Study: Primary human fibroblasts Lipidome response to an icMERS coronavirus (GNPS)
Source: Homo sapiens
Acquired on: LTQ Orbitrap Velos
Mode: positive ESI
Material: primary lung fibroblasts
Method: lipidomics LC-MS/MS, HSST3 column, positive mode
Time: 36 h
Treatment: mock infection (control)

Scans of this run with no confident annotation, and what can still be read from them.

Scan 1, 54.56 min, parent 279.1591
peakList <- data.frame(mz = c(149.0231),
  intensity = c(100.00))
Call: [M+H]+ of C16H22O4; a weak lead is Dibutyl phthalate, CCCCOC(=O)c1ccccc1C(=O)OCCCC or something close to it. Class: Benzene and substituted derivatives. Confidence 0.52.
Structure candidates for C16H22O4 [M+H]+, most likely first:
  Dibutyl phthalate, CCCCOC(=O)c1ccccc1C(=O)OCCCC (0.52)
  Diisobutyl phthalate, CC(C)COC(=O)c1ccccc1C(=O)OCC(C)C (0.07)
  MEHP, CCCCC(CC)COC(=O)c1ccccc1C(=O)O (0.05)
  something else (0.36)
Fragment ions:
  149.0231: C8H5O3+

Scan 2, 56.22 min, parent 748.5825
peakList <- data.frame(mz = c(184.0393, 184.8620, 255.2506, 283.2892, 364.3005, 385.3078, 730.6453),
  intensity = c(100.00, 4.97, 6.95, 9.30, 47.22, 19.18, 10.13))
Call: Probably PC 33:0, C41H82NO8P, as [M+H]+. This scan alone may not settle the call. Confidence 0.88.
Fragment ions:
  184.0393: C11H6NO2+
  364.3005: C26H38N+
  385.3078: C26H41O2+

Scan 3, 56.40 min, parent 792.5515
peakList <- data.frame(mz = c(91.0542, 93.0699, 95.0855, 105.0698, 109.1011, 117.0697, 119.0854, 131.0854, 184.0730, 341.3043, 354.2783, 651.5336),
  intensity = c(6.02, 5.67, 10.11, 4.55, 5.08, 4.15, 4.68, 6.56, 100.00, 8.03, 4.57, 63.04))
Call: Ion formula probably C45H79NO8P+. Class: Glycerophospholipids. This scan alone may not settle the call. Confidence 0.82.
Fragment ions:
  91.0542: C7H7+
  93.0699: C7H9+
  95.0855: C7H11+
  105.0698: C8H9+
  109.1011: C8H13+
  117.0697: C9H9+
  119.0854: C9H11+
  131.0854: C10H11+
  184.0730: C5H15NO4P+
  341.3043: C21H41O3+
  651.5336: C43H71O4+

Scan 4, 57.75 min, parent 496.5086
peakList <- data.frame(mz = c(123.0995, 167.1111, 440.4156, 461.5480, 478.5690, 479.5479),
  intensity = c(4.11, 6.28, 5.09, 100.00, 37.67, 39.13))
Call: Likely inorganic or metal-containing ion. This scan alone may not settle the call. Confidence 0.65.

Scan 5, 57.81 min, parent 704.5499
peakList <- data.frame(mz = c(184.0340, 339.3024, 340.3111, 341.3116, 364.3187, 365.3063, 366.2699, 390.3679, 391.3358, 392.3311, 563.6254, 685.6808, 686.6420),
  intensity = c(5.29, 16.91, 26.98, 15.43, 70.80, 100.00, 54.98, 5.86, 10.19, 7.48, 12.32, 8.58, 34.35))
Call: Ion formula probably C39H77NO7P+. What was isolated is the M+2 isotope of that ion. Confidence 0.65.

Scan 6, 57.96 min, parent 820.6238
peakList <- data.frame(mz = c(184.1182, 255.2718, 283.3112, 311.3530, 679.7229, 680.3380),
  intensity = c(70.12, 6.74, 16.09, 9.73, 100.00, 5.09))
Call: Ion formula probably C48H87NO7P+. This scan alone may not settle the call. Much of the strong signal is not assigned to this ion.

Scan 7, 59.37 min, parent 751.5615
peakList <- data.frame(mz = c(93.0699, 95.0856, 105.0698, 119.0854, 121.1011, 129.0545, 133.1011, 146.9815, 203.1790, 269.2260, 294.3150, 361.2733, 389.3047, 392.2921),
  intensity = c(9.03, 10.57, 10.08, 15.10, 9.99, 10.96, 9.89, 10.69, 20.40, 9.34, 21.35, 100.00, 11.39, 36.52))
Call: By mass alone: 133.1011 C10H13+, 121.1011 C9H13+, 119.0854 C9H11+, 105.0698 C8H9+, 95.0856 C7H11+, 93.0699 C7H9+. No confident formula. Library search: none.

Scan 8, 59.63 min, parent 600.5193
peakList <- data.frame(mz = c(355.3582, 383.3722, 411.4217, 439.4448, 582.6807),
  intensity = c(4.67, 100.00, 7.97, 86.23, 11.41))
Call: Composition C35H70NO6+; not identified further. This scan alone may not settle the call.

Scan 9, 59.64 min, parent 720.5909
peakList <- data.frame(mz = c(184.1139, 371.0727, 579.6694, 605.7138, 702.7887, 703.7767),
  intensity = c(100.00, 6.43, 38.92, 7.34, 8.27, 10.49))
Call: Ion formula probably C40H83NO7P+. This scan alone may not settle the call.

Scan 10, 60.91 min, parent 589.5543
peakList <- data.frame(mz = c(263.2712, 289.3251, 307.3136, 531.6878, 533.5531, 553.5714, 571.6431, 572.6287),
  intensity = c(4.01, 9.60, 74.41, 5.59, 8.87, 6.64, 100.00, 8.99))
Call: Composition C39H73O3+; not identified further. This scan alone may not settle the call. Much of the strong signal is not assigned to this ion.

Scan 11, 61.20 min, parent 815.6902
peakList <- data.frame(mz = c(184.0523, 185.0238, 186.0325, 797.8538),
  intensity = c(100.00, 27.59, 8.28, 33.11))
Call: A weak lead: SM 42:2;O2, C47H93N2O6P, [M+H]+. What was isolated is the M+2 isotope of that ion. Confidence 0.61.

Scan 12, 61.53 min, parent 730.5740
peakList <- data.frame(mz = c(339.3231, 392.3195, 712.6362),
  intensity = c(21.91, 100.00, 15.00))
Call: Ion formula probably C41H81NO7P+. Class: Glycerophospholipids. This scan alone may not settle the call. Confidence 0.86.

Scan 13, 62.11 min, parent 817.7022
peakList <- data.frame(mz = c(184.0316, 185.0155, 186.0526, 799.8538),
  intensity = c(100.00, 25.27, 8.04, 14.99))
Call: A weak lead: SM 41:2;O2, C46H91N2O6P, [M+NH4]+. What was isolated is the M+1 isotope of that ion. Confidence 0.52.

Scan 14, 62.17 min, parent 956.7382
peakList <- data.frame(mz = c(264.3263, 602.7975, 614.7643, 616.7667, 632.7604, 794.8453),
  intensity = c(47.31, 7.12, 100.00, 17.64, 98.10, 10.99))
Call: Composition C54H102NO12+; not identified further. This scan alone may not settle the call.

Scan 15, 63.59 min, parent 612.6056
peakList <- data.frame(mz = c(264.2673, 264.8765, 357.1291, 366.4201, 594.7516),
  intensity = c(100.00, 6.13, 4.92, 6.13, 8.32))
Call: Formula candidates: C42H78NO+, score 0.28. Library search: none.

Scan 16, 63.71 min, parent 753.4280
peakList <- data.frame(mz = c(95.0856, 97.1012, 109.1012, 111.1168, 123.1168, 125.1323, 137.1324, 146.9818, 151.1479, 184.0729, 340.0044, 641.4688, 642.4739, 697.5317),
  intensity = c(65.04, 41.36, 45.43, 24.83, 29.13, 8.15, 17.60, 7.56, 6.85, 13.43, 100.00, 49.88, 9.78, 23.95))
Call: By mass alone: 151.1479 C11H19+, 137.1324 C10H17+, 125.1323 C9H17+, 123.1168 C9H15+, 111.1168 C8H15+, 109.1012 C8H13+, 97.1012 C7H13+, 95.0856 C7H11+. No confident formula. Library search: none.

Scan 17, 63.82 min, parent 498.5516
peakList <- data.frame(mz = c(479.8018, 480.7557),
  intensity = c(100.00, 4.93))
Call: Likely inorganic or metal-containing ion. This scan alone may not settle the call. Confidence 0.76.

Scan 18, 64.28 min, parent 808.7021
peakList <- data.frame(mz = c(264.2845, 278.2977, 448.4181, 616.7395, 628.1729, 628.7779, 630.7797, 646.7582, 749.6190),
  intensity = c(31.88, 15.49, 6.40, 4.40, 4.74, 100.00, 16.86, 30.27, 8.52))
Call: Composition C49H94NO7+; not identified further. This scan alone may not settle the call. Much of the strong signal is not assigned to this ion.

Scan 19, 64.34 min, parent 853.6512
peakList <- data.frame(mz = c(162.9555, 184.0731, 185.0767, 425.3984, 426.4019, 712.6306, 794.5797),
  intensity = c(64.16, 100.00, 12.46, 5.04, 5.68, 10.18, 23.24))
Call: Precursor loses C3H9N to 794.5797, C2H8NO4P to 712.6306. No confident formula. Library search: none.

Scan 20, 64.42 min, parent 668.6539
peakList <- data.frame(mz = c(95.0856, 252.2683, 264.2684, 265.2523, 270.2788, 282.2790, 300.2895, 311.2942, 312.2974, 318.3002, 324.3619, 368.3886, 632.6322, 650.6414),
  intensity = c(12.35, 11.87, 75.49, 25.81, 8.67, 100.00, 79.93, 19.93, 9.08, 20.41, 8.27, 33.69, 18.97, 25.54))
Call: A weak lead: Cer 42:0;O3, C42H85NO4, [M+H]+. Confidence 0.69.
Fragment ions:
  95.0856: C7H11+
  252.2683: C17H34N+
  264.2684: C18H34N+
  265.2523: C18H33O+
  270.2788: C17H36NO+
  282.2790: C18H36NO+
  300.2895: C18H38NO2+
  311.2942: C20H39O2+
  318.3002: C18H40NO3+
  324.3619: C22H46N+
  368.3886: C24H50NO+
  632.6322: C42H82NO2+
  650.6414: C42H84NO3+

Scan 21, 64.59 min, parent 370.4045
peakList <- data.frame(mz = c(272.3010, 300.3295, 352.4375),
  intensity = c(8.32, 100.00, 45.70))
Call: Composition C24H52NO+; not identified further. This scan alone may not settle the call.

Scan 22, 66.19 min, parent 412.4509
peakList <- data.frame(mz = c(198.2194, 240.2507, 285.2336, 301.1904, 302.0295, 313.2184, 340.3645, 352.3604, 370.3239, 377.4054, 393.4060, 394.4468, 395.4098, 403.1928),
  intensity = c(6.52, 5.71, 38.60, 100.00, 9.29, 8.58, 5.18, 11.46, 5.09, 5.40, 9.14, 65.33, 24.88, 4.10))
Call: Composition C27H58NO+; not identified further. This scan alone may not settle the call. Much of the strong signal is not assigned to this ion.

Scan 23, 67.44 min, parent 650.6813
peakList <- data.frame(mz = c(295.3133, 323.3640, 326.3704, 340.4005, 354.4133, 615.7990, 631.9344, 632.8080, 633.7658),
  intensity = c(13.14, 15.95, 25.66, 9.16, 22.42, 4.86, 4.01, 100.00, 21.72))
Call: Ion formula probably C43H88NO2+. This scan alone may not settle the call.

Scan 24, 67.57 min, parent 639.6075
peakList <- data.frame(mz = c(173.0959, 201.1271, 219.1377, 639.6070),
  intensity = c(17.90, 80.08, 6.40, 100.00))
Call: Formula candidates: C44H79O2+, score 0.85. Under C44H79O2+: main product ions: 219.1377 C14H19O2+, 201.1271 C14H17O+, 173.0959 C12H13O+. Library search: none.

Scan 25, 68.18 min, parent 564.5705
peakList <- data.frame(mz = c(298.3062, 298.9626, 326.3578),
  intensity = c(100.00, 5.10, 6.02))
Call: Ion formula probably C37H74NO2+. This scan alone may not settle the call. Much of the strong signal is not assigned to this ion.

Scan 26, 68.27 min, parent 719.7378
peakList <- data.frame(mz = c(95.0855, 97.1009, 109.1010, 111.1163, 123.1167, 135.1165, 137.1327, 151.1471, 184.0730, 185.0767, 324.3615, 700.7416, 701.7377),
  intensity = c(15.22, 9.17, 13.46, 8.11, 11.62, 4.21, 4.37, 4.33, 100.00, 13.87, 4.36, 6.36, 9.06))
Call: By mass alone: 123.1167 C9H15+, 111.1163 C8H15+, 109.1010 C8H13+, 97.1009 C7H13+, 95.0855 C7H11+. No confident formula. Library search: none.

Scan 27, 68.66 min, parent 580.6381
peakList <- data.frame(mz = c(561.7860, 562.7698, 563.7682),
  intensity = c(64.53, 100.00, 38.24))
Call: Composition C39H82NO+; not identified further. This scan alone may not settle the call.

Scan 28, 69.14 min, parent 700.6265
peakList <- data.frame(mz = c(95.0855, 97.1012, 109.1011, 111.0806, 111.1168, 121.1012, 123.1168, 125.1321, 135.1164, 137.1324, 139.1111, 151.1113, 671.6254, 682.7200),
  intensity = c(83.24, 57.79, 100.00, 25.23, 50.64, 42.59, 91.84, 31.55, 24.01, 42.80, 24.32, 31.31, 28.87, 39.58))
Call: By mass alone: 137.1324 C10H17+, 135.1164 C10H15+, 125.1321 C9H17+, 123.1168 C9H15+, 121.1012 C9H13+, 111.1168 C8H15+, 109.1011 C8H13+, 97.1012 C7H13+, 95.0855 C7H11+. Formula candidates: C45H82NO4+, score 0.26. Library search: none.

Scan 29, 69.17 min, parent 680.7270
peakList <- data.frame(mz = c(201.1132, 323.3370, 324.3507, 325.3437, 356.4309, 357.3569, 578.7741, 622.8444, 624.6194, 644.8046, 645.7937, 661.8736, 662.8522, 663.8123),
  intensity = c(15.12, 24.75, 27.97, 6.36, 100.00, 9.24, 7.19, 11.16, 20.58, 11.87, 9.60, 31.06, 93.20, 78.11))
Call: Likely inorganic or metal-containing ion. This scan alone may not settle the call. Confidence 0.66.
